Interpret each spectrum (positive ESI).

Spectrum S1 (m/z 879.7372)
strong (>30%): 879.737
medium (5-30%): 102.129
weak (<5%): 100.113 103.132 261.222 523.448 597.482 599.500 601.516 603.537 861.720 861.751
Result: Tentative composition C55H100NaO6+. RT 10.0 min.

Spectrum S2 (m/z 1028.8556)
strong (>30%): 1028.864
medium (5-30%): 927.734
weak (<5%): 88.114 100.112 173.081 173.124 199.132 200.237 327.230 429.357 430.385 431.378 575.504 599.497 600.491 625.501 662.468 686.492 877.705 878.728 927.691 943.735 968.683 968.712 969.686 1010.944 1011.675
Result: Tentative composition C65H115NNaO6+. Another ion of the same compound would help confirm this. RT 10.1 min.

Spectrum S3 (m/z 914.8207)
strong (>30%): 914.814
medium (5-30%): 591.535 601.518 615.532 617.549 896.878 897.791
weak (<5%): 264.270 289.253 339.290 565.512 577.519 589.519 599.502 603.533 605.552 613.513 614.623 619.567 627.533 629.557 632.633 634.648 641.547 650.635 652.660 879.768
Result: Ion formula C58H108NO6+; adduct and structure open. Likely class: Glycerolipids. (p = 0.99). RT 10.6 min.
Assigned peaks: 577.519: C37H69O4+; 589.519: C38H69O4+; 591.535: C38H71O4+; 599.502: C39H67O4+; 601.518: C39H69O4+; 603.533: C39H71O4+; 605.552: C39H73O4+; 614.623: C42H80NO+; 615.532: C40H71O4+; 617.549: C40H73O4+; 619.567: C40H75O4+; 627.533: C41H71O4+; 632.633: C42H82NO2+; 634.648: C42H84NO2+; 641.547: C42H73O4+; 897.791: C58H105O6+ loss of NH3; 914.814: C58H108NO6+ precursor

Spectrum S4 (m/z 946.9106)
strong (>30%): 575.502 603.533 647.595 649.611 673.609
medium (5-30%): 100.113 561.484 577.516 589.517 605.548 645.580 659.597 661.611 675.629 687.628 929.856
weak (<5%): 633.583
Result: Tentative composition C61H120NO5+. Another ion of the same compound would help confirm this. RT 11.1 min.

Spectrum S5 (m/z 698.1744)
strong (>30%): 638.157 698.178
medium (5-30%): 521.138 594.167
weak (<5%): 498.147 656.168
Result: Losses from the precursor: C2H4O2 to 638.157. Ranked ion formulas (unconfirmed): C26H36NO21+ 0.42. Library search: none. RT 12.8 min.

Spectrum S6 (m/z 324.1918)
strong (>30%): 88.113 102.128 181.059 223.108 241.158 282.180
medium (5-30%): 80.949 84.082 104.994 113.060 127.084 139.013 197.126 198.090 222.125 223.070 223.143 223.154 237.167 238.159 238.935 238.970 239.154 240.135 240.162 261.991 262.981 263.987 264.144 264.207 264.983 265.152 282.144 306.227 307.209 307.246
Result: Small ions: 113.060 C6H9O2+, 102.128 C6H16N+. No formula scored well. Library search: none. RT 13.2 min.

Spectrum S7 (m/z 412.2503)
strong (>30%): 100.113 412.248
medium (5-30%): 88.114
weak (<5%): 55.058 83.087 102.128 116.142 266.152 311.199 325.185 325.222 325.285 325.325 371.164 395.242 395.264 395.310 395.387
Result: Small ions: 102.128 C6H16N+, 100.113 C6H14N+. No formula scored well. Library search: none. RT 14.8 min.

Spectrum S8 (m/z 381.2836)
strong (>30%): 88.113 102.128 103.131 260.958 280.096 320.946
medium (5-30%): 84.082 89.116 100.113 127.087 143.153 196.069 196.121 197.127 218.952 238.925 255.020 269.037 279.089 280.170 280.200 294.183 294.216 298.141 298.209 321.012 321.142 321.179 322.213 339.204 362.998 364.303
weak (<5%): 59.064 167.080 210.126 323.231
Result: Small ions: 143.153 C8H19N2+, 127.087 C6H11N2O+, 102.128 C6H16N+, 100.113 C6H14N+, 88.113 C5H14N+. No formula scored well. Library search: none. RT 15.0 min.

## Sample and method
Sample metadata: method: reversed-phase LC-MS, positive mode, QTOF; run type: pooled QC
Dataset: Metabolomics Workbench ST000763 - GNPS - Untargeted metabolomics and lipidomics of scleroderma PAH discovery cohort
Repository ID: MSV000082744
